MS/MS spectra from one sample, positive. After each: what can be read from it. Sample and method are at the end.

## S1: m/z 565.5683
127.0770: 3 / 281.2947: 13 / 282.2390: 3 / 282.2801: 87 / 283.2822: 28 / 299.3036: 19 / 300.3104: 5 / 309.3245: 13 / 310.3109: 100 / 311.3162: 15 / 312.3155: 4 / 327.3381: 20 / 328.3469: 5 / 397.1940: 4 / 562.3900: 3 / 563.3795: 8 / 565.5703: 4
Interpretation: Main product ions: 310.3109 C20H40NO+, 282.2801 C18H36NO+. Likely N-[2-(hexadecanoylamino)ethyl]octadecanamide, CCCCCCCCCCCCCCCCCC(=O)NCCNC(=O)CCCCCCCCCCCCCCC or a close isomer (C36H72N2O2, [M+H]+). (p = 0.73). tR 630 s.
Candidates for C36H72N2O2 [M+H]+, with the chance of each: N-[2-(hexadecanoylamino)ethyl]octadecanamide, CCCCCCCCCCCCCCCCCC(=O)NCCNC(=O)CCCCCCCCCCCCCCC, p=0.73; something else, p=0.27

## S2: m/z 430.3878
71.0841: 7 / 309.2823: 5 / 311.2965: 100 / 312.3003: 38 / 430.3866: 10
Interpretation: Ion formula C25H52NO4+; adduct and structure open. A better scan would help confirm this. tR 444 s.

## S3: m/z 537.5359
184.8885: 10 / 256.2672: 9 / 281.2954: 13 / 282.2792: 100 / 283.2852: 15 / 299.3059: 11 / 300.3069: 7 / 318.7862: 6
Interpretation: [M+H]+ of C34H68N2O2; a weak lead is N-[2-(hexadecanoylamino)ethyl]hexadecanamide, CCCCCCCCCCCCCCCC(=O)NCCNC(=O)CCCCCCCCCCCCCCC or something close to it. (p = 0.67). tR 575 s.
Candidates for C34H68N2O2 [M+H]+, with the chance of each: N-[2-(hexadecanoylamino)ethyl]hexadecanamide, CCCCCCCCCCCCCCCC(=O)NCCNC(=O)CCCCCCCCCCCCCCC, p=0.67; something else, p=0.33

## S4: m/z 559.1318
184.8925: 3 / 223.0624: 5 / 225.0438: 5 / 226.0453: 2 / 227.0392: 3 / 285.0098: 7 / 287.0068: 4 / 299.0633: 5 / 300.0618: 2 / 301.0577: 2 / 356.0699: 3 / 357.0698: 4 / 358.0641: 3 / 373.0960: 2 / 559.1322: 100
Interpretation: Likely siloxane background ion. (p = 0.95). tR 510 s.

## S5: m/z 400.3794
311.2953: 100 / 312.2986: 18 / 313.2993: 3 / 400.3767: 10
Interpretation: [M]+ of C24H50NO3; a weak lead is 2-hydroxyethyl-dimethyl-(2-octadecanoyloxyethyl)azanium, CCCCCCCCCCCCCCCCCC(=O)OCC[N+](C)(C)CCO or something close to it. (p = 0.59). tR 459 s.
Candidates for C24H50NO3 [M]+, with the chance of each: 2-hydroxyethyl-dimethyl-(2-octadecanoyloxyethyl)azanium, CCCCCCCCCCCCCCCCCC(=O)OCC[N+](C)(C)CCO, p=0.59; something else, p=0.41

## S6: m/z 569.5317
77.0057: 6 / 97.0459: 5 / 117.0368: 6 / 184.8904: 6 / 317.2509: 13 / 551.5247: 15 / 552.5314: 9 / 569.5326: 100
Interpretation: Likely inorganic or metal-containing ion. (p = 0.80). tR 507 s.

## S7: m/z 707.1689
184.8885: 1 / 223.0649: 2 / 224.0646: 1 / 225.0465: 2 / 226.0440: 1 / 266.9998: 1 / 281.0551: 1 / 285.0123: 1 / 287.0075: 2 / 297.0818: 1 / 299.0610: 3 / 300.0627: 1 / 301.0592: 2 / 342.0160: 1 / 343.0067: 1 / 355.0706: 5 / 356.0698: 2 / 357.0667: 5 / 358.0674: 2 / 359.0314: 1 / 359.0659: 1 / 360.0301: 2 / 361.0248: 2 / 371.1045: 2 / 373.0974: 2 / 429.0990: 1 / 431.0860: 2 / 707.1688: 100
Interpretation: Likely siloxane background ion. A better scan would help confirm this. (p = 0.93). tR 571 s.

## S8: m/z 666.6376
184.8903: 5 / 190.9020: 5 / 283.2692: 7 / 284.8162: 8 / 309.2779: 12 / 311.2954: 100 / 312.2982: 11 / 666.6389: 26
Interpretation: Tentative composition C42H84NO4+. (p = 0.64). tR 559 s.
Candidates for C42H84NO4 [M]+, with the chance of each: dimethylbis[2-(octadecanoyloxy)ethyl]azanium, CCCCCCCCCCCCCCCCCC(=O)OCC[N+](C)(C)CCOC(=O)CCCCCCCCCCCCCCCCC, p=0.30; something else, p=0.70

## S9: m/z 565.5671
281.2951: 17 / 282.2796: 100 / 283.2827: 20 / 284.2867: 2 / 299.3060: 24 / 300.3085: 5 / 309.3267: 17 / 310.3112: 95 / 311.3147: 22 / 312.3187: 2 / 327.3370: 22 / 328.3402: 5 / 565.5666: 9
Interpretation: Likely N-[2-(hexadecanoylamino)ethyl]octadecanamide, CCCCCCCCCCCCCCCCCC(=O)NCCNC(=O)CCCCCCCCCCCCCCC or a close isomer (C36H72N2O2, [M+H]+). Class: Fatty Acyls. (p = 0.73). tR 599 s.
Candidates for C36H72N2O2 [M+H]+, with the chance of each: N-[2-(hexadecanoylamino)ethyl]octadecanamide, CCCCCCCCCCCCCCCCCC(=O)NCCNC(=O)CCCCCCCCCCCCCCC, p=0.73; something else, p=0.27

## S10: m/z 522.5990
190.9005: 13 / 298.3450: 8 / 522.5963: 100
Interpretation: Tentative composition C36H76N+. A better scan would help confirm this. tR 580 s.

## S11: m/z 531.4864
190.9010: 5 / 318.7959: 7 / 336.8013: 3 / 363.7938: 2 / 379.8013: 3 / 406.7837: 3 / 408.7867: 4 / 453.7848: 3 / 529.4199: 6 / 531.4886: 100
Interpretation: Ion formula C32H64N2NaO2+; adduct and structure open. Another ion of the same compound would help confirm this. tR 644 s.

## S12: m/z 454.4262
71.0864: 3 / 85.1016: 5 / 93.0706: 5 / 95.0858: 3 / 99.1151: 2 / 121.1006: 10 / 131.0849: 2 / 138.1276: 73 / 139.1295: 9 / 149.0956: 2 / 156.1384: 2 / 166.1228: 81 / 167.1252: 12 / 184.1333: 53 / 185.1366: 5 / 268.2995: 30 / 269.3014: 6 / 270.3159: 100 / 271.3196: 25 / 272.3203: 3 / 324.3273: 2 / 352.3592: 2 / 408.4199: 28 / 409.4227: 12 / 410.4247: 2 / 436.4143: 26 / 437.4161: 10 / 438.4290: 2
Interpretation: Precursor loses H2O to 436.4143, CH2O2 to 408.4199. [M+H]+ of C28H55NO3; a weak lead is 10-(octadecylamino)-10-oxodecanoic acid, CCCCCCCCCCCCCCCCCCNC(=O)CCCCCCCCC(=O)O or something close to it. (p = 0.69). tR 555 s.
Candidates for C28H55NO3 [M+H]+, with the chance of each: 10-(octadecylamino)-10-oxodecanoic acid, CCCCCCCCCCCCCCCCCCNC(=O)CCCCCCCCC(=O)O, p=0.69; something else, p=0.31

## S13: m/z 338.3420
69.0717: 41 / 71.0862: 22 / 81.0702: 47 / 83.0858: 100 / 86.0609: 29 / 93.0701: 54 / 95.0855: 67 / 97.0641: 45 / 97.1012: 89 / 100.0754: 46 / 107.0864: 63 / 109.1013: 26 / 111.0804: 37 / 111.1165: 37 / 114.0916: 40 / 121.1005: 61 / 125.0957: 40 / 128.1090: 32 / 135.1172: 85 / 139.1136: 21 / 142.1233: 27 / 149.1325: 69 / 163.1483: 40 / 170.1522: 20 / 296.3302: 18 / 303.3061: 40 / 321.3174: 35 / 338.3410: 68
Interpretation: Precursor loses H2O + NH3 to 303.3061, C2H2O to 296.3302. Fragment formulas: 149.1325 C11H17+, 135.1172 C10H15+, 97.1012 C7H13+, 83.0858 C6H11+. Likely formula C22H43NO ([M+H]+, ion C22H44NO+). (p = 0.96). tR 557 s.

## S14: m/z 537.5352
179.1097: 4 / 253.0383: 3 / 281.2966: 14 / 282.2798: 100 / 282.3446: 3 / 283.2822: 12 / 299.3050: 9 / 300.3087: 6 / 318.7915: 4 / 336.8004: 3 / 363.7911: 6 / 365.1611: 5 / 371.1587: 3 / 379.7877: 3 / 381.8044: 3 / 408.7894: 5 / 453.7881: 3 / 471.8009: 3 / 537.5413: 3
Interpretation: [M+H]+ of C34H68N2O2; a weak lead is N-[2-(hexadecanoylamino)ethyl]hexadecanamide, CCCCCCCCCCCCCCCC(=O)NCCNC(=O)CCCCCCCCCCCCCCC or something close to it. A better scan would help confirm this. (p = 0.68). tR 607 s.
Candidates for C34H68N2O2 [M+H]+, with the chance of each: N-[2-(hexadecanoylamino)ethyl]hexadecanamide, CCCCCCCCCCCCCCCC(=O)NCCNC(=O)CCCCCCCCCCCCCCC, p=0.68; something else, p=0.32

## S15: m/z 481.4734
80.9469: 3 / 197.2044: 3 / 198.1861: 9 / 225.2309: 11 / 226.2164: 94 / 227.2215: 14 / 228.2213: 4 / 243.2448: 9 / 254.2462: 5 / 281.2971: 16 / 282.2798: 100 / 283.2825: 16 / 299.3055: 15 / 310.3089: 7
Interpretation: Ranked ion formulas (unconfirmed): C30H61N2O2+ 0.62. If right, neutral C30H60N2O2, [M+H]+. If C30H61N2O2+: assigned ions: 282.2798 C18H36NO+, 226.2164 C14H28NO+. tR 603 s.

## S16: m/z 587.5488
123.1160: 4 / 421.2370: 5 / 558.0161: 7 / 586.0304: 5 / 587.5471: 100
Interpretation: Ion formula C36H72N2NaO2+; adduct and structure open. Another ion of the same compound would help confirm this. tR 629 s.

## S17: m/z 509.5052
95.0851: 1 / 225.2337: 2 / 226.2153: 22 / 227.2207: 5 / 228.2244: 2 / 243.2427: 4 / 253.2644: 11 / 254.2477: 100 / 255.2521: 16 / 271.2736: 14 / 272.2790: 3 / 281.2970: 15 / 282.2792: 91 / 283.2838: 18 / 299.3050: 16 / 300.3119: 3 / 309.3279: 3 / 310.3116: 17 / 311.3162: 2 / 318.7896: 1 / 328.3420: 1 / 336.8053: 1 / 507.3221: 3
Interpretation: Peaks explained: 310.3116 C20H40NO+, 282.2792 C18H36NO+, 254.2477 C16H32NO+. [M+H]+ of C32H64N2O2; a weak lead is N-[2-(tetradecanoylamino)ethyl]hexadecanamide, CCCCCCCCCCCCCCCC(=O)NCCNC(=O)CCCCCCCCCCCCC or something close to it. (p = 0.50). tR 642 s.
Candidates for C32H64N2O2 [M+H]+, with the chance of each: N-[2-(tetradecanoylamino)ethyl]hexadecanamide, CCCCCCCCCCCCCCCC(=O)NCCNC(=O)CCCCCCCCCCCCC, p=0.50; something else, p=0.50

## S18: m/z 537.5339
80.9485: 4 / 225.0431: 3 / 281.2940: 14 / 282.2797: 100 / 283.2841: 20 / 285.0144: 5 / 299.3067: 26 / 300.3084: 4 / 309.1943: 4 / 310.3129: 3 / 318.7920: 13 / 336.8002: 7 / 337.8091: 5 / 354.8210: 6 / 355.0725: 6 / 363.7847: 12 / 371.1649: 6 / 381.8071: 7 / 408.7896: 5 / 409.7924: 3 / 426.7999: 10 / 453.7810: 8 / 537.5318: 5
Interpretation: [M+H]+ of C34H68N2O2; a weak lead is N-[2-(hexadecanoylamino)ethyl]hexadecanamide, CCCCCCCCCCCCCCCC(=O)NCCNC(=O)CCCCCCCCCCCCCCC or something close to it. (p = 0.65). tR 639 s.
Candidates for C34H68N2O2 [M+H]+, with the chance of each: N-[2-(hexadecanoylamino)ethyl]hexadecanamide, CCCCCCCCCCCCCCCC(=O)NCCNC(=O)CCCCCCCCCCCCCCC, p=0.65; something else, p=0.35

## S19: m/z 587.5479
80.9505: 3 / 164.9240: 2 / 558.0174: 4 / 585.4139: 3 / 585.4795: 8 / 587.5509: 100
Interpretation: Ion formula C36H72N2NaO2+; adduct and structure open. Another ion of the same compound would help confirm this. tR 592 s.

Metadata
MS platform: maXis
Run type: blank
Data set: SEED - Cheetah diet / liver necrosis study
Keywords: cheetah, liver, diet, food, fecal
Accession: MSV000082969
